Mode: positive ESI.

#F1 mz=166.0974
83.0604 28 C4H7N2+ (loss of C4H5NO)
107.0597 5 C6H7N2+ (loss of C2H5NO)
120.0806 13
122.0713 51 C6H8N3+ (loss of C2H4O)
123.0745 4
124.0869 100 C6H10N3+ (loss of C2H2O)
125.0821 70
148.0864 17 C8H10N3+ (loss of H2O)
149.0819 13
166.0968 53 precursor
Interpretation: C8H12N3O+; most likely C8H11N3O as [M+H]+. No structure assigned. RT 5.5 min.
Possible structures for C8H11N3O [M+H]+ (probability): 0.05 N-[(2-methylpyrimidin-4-yl)methyl]acetamide, CC(=O)NCc1ccnc(C)n1; 0.05 CC(=O)Cc1cnc(C)nc1N (in silico); 0.03 Cc1ncc(CCC=O)c(N)n1 (in silico); 0.87 something else

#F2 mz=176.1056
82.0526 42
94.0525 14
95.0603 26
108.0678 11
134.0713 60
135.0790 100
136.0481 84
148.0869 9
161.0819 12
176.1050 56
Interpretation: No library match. Formula: undetermined. Small ions: 148.0869 C8H10N3+, 134.0713 C7H8N3+. RT 5.6 min.

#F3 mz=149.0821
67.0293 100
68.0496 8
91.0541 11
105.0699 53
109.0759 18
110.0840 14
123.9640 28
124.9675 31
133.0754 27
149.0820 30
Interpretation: Composition C7H9N4+; not identified further. RT 5.6 min.

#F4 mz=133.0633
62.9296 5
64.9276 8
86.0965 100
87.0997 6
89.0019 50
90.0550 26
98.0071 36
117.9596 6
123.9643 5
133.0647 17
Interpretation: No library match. Formula: undetermined. RT 5.6 min.

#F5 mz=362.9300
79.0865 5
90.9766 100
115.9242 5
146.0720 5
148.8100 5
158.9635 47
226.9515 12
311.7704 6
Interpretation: Probably not a sample metabolite as such: salt cluster ion, C2H9O10SNa6+. RT 5.7 min.

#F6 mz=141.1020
58.0655 27 C3H8N+ (loss of C4H5NO)
59.0608 54 C2H7N2+ (loss of C5H6O)
70.0653 29 C4H8N+ (loss of C3H5NO)
82.0652 22 C5H8N+ (loss of C2H5NO)
85.0762 21 C4H9N2+ (loss of C3H4O)
95.0605 27 C5H7N2+ (loss of C2H6O)
96.0805 17 C6H10N+ (loss of CH3NO)
99.0917 100 C5H11N2+ (loss of C2H2O)
100.0757 25 C5H10NO+ (loss of C2H3N)
141.1020 84 precursor
Interpretation: C7H13N2O+; most likely C7H12N2O as [M+H]+. No structure assigned. RT 5.7 min.

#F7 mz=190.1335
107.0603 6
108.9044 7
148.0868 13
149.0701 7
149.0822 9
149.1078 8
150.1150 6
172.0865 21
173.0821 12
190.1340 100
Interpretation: Ion formula probably C11H16N3+. RT 5.7 min.

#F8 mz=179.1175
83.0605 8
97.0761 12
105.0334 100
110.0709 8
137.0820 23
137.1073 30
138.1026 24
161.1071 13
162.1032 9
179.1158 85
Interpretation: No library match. Formula candidates: C10H15N2O+ 0.90. If right, neutral C10H14N2O, [M+H]+. If C10H15N2O+: assigned ions: 161.1071 C10H13N2+, 137.1073 C8H13N2+, 105.0334 C7H5O+, 97.0761 C5H9N2+, 83.0605 C4H7N2+. Mass differences fit H2O to 161.1071, C2H2O to 137.1073. RT 5.7 min.

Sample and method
Mass spectrometer: Q Exactive
Sample metadata: run type: blank; method: C18 RP-UHPLC positive mode, Q Exactive
Study: SEED Grants - - Urine
MassIVE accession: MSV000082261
